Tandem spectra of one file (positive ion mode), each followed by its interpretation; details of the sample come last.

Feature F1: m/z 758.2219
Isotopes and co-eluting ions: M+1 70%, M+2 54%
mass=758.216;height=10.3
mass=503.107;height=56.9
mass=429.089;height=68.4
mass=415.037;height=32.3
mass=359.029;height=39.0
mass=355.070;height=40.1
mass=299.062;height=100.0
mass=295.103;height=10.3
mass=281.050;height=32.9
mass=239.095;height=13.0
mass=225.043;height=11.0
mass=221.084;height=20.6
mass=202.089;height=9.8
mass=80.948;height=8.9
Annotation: No annotation. RT = 3.0 min CE 23.

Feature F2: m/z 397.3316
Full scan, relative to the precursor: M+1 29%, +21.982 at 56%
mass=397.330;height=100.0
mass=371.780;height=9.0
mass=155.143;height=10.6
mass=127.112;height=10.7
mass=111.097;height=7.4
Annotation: Best ion formula, uncertain: C24H45O4+. May be an in-source fragment. RT = 3.0 min CE 23.
Assigned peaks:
  127.112 = C8H15O+
  155.143 = C10H19O+
  397.330 = C24H45O4+ precursor

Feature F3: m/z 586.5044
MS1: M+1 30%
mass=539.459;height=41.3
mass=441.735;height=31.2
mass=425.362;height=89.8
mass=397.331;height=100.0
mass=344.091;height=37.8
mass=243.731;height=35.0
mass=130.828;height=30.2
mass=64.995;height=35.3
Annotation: Best ion formula, uncertain: C34H68NO6+. RT = 3.0 min CE 23.

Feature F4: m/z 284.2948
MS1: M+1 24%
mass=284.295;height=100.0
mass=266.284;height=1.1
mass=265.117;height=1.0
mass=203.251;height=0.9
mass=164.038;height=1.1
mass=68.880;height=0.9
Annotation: Best ion formula, uncertain: C18H38NO+. RT = 3.1 min CE 23.

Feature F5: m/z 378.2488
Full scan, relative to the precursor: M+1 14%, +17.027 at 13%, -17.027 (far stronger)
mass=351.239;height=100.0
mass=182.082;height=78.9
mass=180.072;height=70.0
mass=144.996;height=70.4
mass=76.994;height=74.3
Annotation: Best ion formula, uncertain: C18H36NO7+. Some main peaks are unassigned, so the spectrum may be mixed. RT = 3.1 min CE 23.

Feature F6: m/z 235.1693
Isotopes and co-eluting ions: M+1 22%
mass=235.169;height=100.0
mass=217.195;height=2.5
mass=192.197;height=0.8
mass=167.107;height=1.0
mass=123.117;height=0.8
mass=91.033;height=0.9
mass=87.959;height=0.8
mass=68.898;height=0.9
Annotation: Best ion formula, uncertain: C15H23O2+. This scan alone may not settle the call. RT = 3.0 min CE 23.

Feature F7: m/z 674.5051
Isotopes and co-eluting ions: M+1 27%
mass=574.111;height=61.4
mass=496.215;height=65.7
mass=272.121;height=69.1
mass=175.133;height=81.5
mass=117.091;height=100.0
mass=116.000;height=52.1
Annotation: Best ion formula, uncertain: C33H72NO12+. This scan alone may not settle the call. RT = 2.9 min CE 23.

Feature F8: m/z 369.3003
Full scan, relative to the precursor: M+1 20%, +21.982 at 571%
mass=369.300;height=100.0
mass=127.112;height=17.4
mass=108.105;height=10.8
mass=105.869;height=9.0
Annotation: Best ion formula, uncertain: C22H41O4+. May be an in-source fragment. RT = 3.0 min CE 23.

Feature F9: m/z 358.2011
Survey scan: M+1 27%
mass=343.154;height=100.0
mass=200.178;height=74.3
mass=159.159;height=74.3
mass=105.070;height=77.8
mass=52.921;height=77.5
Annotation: Best ion formula, uncertain: C21H28NO4+. This scan alone may not settle the call. RT = 3.1 min CE 23.

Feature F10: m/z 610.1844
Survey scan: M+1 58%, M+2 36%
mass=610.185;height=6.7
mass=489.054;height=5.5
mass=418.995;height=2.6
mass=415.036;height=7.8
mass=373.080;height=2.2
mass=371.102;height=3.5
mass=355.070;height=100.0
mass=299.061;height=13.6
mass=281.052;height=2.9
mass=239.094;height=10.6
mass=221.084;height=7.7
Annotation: Reads as siloxane background ion. RT = 3.0 min CE 23.

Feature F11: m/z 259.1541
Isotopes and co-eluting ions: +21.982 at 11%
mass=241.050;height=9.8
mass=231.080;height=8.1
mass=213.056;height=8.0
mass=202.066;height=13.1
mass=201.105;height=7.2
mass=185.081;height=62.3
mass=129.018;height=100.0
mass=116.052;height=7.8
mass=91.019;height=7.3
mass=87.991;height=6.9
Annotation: C13H23O5+; most likely C13H22O5 as [M+H]+. No structure assigned. RT = 3.0 min CE 23.
Assigned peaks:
  129.018 = C5H5O4+
  185.081 = C9H13O4+ (loss of C4H10O)
Ranked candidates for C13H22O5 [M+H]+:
  dibutyl 3-oxopentanedioate, CCCCOC(=O)CC(=O)CC(=O)OCCCC 0.08
  dibutyl 2-acetylpropanedioate, CCCCOC(=O)C(C(C)=O)C(=O)OCCCC 0.04
  something else 0.88

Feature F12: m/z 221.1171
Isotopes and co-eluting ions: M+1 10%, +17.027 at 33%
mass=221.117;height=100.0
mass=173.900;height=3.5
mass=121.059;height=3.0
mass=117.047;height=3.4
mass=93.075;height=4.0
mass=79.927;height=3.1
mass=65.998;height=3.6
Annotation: Best ion formula, uncertain: C13H17O3+. This scan alone may not settle the call. RT = 3.0 min CE 23.

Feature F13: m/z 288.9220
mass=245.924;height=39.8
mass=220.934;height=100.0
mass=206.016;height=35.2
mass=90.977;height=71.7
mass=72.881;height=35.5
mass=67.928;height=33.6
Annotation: Reads as inorganic or metal-containing ion. The spectrum may be mixed. RT = 3.1 min CE 23.

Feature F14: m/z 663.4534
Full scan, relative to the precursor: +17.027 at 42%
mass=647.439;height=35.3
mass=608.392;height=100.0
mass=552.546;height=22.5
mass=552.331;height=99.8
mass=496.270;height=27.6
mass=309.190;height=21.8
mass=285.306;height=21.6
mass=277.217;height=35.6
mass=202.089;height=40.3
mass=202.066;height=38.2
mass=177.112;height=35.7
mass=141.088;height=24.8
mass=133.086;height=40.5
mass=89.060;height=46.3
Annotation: Not annotated. RT = 3.1 min CE 23.

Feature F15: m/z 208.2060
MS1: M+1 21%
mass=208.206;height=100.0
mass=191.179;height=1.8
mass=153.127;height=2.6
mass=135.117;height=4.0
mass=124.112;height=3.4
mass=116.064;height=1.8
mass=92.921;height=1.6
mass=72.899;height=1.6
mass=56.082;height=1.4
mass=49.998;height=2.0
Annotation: [M+H]+ of C14H25N; best candidate, uncertain: Somantadine, CC(C)(N)CC12CC3CC(CC(C3)C1)C2. RT = 3.0 min CE 23.

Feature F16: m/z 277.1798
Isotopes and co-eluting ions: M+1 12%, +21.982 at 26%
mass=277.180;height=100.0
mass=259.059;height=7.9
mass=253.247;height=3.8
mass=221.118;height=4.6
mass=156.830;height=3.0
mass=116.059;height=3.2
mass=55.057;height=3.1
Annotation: Best ion formula, uncertain: C17H25O3+. This scan alone may not settle the call. RT = 3.0 min CE 23.

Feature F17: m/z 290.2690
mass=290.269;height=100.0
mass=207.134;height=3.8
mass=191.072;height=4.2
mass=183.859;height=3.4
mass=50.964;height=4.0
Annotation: Best ion formula, uncertain: C16H36NO3+. RT = 3.0 min CE 23.

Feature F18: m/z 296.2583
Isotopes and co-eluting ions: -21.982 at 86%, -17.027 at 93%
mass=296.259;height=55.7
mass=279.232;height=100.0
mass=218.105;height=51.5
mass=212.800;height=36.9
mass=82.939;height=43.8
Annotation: The ion is C18H34NO2+. RT = 3.1 min CE 23.

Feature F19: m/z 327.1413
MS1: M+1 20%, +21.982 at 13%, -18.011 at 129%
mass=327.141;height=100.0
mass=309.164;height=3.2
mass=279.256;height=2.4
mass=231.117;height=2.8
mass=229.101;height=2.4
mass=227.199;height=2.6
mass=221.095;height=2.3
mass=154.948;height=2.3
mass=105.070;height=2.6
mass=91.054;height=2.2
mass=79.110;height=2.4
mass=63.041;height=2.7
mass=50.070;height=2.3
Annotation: Best ion formula, uncertain: C14H24NaO7+. This ion alone may not settle the call. RT = 3.0 min CE 23.

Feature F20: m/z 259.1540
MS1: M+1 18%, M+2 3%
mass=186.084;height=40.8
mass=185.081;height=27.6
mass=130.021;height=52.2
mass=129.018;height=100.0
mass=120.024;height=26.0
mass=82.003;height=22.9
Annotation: The ion is C13H23O5+. This scan alone may not settle the call. Some main peaks are unassigned, so the spectrum may be mixed. RT = 3.1 min CE 23.

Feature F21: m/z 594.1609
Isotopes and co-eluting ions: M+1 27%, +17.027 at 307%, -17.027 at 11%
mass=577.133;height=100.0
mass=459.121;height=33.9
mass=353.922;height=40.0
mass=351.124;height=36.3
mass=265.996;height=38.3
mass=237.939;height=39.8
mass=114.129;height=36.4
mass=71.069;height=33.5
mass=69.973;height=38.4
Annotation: Best ion formula, uncertain: C30H28NO12+. This scan alone may not settle the call. Some main peaks are unassigned, so the spectrum may be mixed. RT = 3.0 min CE 23.

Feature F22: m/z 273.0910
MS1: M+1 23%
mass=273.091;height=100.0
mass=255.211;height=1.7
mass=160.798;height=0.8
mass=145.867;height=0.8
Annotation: Best ion formula, uncertain: C19H13O2+. This scan alone may not settle the call. RT = 2.9 min CE 23.

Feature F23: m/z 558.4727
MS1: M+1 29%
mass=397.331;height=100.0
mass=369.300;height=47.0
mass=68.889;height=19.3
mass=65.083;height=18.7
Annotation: Best ion formula, uncertain: C32H64NO6+. RT = 3.1 min CE 23.
Assigned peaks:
  369.300 = C22H41O4+
  397.331 = C24H45O4+

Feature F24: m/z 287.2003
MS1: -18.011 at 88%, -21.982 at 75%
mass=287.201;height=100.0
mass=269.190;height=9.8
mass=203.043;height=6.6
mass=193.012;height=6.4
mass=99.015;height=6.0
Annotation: The ion is C19H27O2+. This scan alone may not settle the call. RT = 3.0 min CE 23.

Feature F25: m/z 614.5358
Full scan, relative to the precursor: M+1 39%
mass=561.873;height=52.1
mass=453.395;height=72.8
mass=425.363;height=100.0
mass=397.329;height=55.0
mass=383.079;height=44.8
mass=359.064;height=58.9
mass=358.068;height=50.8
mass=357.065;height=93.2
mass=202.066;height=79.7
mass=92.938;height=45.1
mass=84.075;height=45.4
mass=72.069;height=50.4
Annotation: Best ion formula, uncertain: C36H72NO6+. RT = 3.0 min CE 23.

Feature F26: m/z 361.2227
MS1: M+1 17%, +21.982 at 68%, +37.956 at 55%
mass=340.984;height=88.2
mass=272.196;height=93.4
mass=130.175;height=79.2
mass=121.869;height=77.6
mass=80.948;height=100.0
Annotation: Best ion formula, uncertain: C18H33O7+. This scan alone may not settle the call. RT = 3.0 min CE 23.

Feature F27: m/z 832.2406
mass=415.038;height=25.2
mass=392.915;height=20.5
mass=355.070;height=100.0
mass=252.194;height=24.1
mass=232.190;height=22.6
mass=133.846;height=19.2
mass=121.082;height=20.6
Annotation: Reads as siloxane background ion. This scan alone may not settle the call. RT = 3.0 min CE 23.

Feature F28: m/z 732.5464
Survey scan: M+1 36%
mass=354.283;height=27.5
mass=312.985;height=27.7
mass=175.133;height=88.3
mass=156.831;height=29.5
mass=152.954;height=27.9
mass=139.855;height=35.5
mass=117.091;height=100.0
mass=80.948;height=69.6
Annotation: Best ion formula, uncertain: C36H78NO13+. This scan alone may not settle the call. RT = 3.0 min CE 23.

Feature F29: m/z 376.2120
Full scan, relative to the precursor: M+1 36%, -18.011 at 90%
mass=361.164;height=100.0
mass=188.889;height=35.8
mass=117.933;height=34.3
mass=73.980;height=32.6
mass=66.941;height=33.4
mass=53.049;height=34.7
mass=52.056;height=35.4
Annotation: Best ion formula, uncertain: C21H30NO5+. This ion alone may not settle the call. Some main peaks are unassigned, so the spectrum may be mixed. RT = 2.9 min CE 23.

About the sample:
Sample origin: Homo sapiens
Acquired on: Thermo Orbitrap Exploris 240
Time: 72 hours post infection
Treatment: HCMV infection (TB40/E-GFP)
Material: cultured fibroblast cells
Strain: HFF-hTERT fibroblasts
Run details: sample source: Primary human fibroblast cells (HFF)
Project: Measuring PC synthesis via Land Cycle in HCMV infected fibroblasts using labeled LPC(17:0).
